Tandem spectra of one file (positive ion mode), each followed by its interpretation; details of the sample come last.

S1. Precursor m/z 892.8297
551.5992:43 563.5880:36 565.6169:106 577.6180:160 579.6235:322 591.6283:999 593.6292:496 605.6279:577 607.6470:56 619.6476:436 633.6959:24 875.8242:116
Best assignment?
Best ion formula, uncertain: C56H110NO6+. A better scan would help confirm this. tR 72.2 min.

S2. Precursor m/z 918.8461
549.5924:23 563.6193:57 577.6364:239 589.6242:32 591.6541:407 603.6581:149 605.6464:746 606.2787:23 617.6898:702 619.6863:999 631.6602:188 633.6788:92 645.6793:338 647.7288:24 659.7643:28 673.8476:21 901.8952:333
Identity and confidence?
Best ion formula, uncertain: C58H112NO6+. tR 72.2 min.

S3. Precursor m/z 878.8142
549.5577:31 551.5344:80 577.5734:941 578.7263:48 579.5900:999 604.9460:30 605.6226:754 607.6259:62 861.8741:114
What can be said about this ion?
Best ion formula, uncertain: C55H108NO6+. A better scan would help confirm this. tR 72.2 min.

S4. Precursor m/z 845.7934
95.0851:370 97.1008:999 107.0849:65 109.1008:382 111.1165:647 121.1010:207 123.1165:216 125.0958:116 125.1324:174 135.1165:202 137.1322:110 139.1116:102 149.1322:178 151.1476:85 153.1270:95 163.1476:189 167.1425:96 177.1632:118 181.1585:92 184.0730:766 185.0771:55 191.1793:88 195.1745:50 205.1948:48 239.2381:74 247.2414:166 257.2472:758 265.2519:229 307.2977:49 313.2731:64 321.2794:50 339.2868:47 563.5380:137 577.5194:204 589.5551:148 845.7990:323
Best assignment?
By mass alone: 163.1476 C12H19+, 153.1270 C10H17O+, 151.1476 C11H19+, 149.1322 C11H17+, 139.1116 C9H15O+, 137.1322 C10H17+, 135.1165 C10H15+, 125.1324 C9H17+, 125.0958 C8H13O+, 123.1165 C9H15+, 121.1010 C9H13+, 111.1165 C8H15+, 109.1008 C8H13+, 107.0849 C8H11+, 97.1008 C7H13+, 95.0851 C7H11+. tR 72.3 min.

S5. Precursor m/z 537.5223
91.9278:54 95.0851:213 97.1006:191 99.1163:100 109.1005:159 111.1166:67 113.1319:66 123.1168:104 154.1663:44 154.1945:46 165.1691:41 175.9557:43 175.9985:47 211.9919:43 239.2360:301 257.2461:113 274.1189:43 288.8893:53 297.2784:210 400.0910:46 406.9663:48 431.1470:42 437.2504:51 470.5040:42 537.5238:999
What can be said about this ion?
Best ion formula, uncertain: C35H69O3+. Estimated probability 0.70. tR 72.4 min.
Annotated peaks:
  537.5238 = C35H69O3+ (precursor)
  297.2784 = C19H37O2+
  257.2461 = C16H33O2+
  239.2360 = C16H31O+
  123.1168 = C9H15+
  113.1319 = C8H17+
  111.1166 = C8H15+
  109.1005 = C8H13+
  99.1163 = C7H15+
  97.1006 = C7H13+
  95.0851 = C7H11+

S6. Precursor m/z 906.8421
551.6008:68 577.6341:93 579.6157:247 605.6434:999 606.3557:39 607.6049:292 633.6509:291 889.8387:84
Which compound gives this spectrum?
Best ion formula, uncertain: C57H112NO6+. A better scan would help confirm this. Estimated probability 0.69. tR 72.4 min.
Annotated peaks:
  633.6509 = C43H85O2+

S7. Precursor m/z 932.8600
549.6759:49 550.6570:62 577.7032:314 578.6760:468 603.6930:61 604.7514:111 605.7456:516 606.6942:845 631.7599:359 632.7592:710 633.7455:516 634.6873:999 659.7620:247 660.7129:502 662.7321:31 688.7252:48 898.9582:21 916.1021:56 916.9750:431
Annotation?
Best ion formula, uncertain: C59H114NO6+. tR 72.4 min.

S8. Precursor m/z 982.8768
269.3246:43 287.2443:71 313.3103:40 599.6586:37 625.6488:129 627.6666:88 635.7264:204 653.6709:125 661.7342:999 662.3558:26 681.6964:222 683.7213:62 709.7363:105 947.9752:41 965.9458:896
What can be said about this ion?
Best ion formula, uncertain: C63H116NO6+. tR 72.5 min.

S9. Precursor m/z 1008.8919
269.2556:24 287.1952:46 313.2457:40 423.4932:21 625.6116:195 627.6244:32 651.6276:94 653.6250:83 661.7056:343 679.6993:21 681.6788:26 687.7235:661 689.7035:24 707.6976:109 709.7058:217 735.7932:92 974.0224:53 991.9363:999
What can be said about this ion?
Best ion formula, uncertain: C65H118NO6+. A better scan would help confirm this. Estimated probability 0.75. tR 72.5 min.
Annotated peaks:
  735.7932 = C50H103O2+
  709.7058 = C46H93O4+
  651.6276 = C42H83O4+
  625.6116 = C40H81O4+

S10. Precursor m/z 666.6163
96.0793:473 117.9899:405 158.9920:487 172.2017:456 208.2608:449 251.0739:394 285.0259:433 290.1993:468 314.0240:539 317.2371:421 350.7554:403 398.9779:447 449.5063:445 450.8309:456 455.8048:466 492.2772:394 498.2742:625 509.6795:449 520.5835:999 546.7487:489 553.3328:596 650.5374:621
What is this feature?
Ion formula C45H80NO2+; adduct and structure open. A better scan would help confirm this. tR 72.6 min.

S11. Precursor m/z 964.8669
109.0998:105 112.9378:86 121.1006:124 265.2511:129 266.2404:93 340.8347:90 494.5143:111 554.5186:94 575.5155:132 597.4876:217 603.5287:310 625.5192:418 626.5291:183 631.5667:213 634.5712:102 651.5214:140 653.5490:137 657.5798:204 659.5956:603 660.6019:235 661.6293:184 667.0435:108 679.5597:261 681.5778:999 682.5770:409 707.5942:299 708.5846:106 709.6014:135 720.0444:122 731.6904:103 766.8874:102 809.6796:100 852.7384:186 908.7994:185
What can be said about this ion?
Best ion formula, uncertain: C63H114NO5+. A better scan would help confirm this. Estimated probability 0.78. tR 72.6 min.
Annotated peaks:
  731.6904 = C48H91O4+
  709.6014 = C46H79NO4+•
  707.5942 = C47H79O4+
  682.5770 = C44H76NO4+
  681.5778 = C45H77O4+
  661.6293 = C47H81O+
  659.5956 = C43H79O4+
  657.5798 = C43H77O4+
  653.5490 = C43H73O4+
  651.5214 = C42H69NO4+•
  631.5667 = C41H75O4+
  625.5192 = C41H69O4+
  597.4876 = C39H65O4+
  575.5155 = C41H67O+
  265.2511 = C18H33O+
  121.1006 = C9H13+

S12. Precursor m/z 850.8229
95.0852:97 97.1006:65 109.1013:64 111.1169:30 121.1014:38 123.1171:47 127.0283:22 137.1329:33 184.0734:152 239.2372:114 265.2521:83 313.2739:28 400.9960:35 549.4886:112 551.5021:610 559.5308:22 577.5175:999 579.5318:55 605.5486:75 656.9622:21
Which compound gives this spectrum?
Best ion formula, uncertain: C54H108NO5+. A better scan would help confirm this. tR 72.7 min.

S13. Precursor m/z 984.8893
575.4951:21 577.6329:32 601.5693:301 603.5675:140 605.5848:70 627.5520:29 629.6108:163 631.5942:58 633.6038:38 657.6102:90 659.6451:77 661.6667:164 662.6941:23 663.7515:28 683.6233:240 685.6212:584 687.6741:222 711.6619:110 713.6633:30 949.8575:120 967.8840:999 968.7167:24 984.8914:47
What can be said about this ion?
Best ion formula, uncertain: C63H118NO6+. tR 72.7 min.

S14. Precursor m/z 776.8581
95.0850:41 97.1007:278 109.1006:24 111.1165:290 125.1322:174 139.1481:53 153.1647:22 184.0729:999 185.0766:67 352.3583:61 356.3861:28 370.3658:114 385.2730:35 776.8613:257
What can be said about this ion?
By mass alone: 139.1481 C10H19+, 125.1322 C9H17+, 111.1165 C8H15+, 97.1007 C7H13+. tR 72.8 min.

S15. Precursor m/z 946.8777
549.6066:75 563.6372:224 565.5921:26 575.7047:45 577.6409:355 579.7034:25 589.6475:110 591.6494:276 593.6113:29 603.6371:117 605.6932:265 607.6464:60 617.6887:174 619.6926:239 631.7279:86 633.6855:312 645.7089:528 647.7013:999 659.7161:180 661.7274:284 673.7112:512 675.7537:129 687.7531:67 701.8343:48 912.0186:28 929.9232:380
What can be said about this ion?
Best ion formula, uncertain: C60H116NO6+. tR 72.9 min.

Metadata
Species: Homo sapiens
MS platform: LTQ Orbitrap Velos
This injection: method: lipidomics, positive mode; treatment: MERS-CoV delta4b mutant infection; material: Calu-3 2B4 cells; time: 24 hours
Study: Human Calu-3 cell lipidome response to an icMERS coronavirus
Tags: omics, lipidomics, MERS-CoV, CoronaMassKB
